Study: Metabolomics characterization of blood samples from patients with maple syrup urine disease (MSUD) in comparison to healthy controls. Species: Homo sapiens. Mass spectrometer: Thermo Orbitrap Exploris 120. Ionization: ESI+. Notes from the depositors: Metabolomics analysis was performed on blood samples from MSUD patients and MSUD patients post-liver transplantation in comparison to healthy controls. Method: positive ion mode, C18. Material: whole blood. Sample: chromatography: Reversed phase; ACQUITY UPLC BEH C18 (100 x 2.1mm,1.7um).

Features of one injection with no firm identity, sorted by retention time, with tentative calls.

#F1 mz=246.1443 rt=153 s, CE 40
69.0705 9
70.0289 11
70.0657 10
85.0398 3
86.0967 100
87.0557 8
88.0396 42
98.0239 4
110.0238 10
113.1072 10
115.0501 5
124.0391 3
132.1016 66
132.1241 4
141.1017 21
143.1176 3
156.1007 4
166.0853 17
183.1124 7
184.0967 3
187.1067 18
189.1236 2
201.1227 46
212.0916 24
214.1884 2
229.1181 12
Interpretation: Likely formula C10H19N3O4 ([M+H]+, ion C10H20N3O4+). Class: Carboxylic acids and derivatives.
Chance of each structure for C10H19N3O4 [M+H]+: 0.12 Asn-Leu, CC(C)CC(NC(=O)C(N)CC(N)=O)C(=O)O; 0.04 Asparaginyl-Isoleucine, CCC(C)C(NC(=O)C(N)CC(N)=O)C(=O)O; 0.84 none of these
Peaks: 69.0705: C5H9+; 70.0289: C3H4NO+; 70.0657: C4H8N+; 86.0967: C5H12N+; 87.0557: C3H7N2O+; 88.0396: C3H6NO2+; 110.0238: C5H4NO2+; 113.1072: C6H13N2+; 115.0501: C4H7N2O2+; 132.1016: C6H14NO2+; 141.1017: C7H13N2O+; 183.1124: C9H15N2O2+; 201.1227: C9H17N2O3+; 229.1181: C10H17N2O4+

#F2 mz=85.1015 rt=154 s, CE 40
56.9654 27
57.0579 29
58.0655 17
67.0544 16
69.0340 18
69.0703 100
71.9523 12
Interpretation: Ion formula probably C6H13+. The spectrum may be mixed.

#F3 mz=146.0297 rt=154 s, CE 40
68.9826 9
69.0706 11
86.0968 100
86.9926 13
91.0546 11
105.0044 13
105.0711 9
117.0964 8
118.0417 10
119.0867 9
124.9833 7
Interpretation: Unknown. The spectrum may be mixed.

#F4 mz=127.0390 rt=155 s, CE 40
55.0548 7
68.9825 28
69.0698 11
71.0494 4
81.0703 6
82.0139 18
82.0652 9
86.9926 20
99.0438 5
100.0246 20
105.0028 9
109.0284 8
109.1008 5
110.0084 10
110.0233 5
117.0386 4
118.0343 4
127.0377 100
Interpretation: Probably not a sample metabolite as such: magnesium adduct ion, MgC8H7+. The spectrum may be mixed.

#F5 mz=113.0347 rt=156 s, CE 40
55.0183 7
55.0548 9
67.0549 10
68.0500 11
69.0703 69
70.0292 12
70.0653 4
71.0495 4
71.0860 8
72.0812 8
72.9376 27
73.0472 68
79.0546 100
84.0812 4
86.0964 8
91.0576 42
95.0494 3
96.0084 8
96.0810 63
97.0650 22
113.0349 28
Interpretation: Ion formula probably C4H5N2O2+. Some main peaks are unassigned, so the spectrum may be mixed.

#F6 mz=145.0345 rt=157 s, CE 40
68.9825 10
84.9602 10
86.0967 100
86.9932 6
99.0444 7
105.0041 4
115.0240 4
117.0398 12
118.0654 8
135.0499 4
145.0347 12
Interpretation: No confident match or formula. The spectrum may be mixed.

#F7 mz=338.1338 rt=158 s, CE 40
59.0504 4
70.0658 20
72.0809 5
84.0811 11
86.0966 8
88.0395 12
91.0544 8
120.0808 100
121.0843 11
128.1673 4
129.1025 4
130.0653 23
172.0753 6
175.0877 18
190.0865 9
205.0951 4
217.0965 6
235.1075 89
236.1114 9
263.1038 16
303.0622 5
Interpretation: [M+H]+ of C15H19N3O6; probably Asp-Phe-Gly, NC(CC(=O)O)C(=O)NC(Cc1ccccc1)C(=O)NCC(=O)O or a near isomer. Class: Polypeptides.
Chance of each structure for C15H19N3O6 [M+H]+: 0.75 Asp-Phe-Gly, NC(CC(=O)O)C(=O)NC(Cc1ccccc1)C(=O)NCC(=O)O; 0.25 none of these
Peaks: 70.0658: C4H8N+; 72.0809: C4H10N+; 84.0811: C5H10N+; 86.0966: C5H12N+; 88.0395: C3H6NO2+; 91.0544: C7H7+; 120.0808: C8H10N+; 129.1025: C6H13N2O+; 130.0653: C9H8N+; 172.0753: C11H10NO+; 175.0877: C10H11N2O+; 190.0865: C11H12NO2+; 217.0965: C12H13N2O2+; 235.1075: C12H15N2O3+; 263.1038: C13H15N2O4+

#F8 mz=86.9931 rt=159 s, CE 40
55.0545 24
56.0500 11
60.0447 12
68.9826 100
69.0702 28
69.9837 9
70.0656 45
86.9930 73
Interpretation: Mass differences fit H2O to 68.9826.
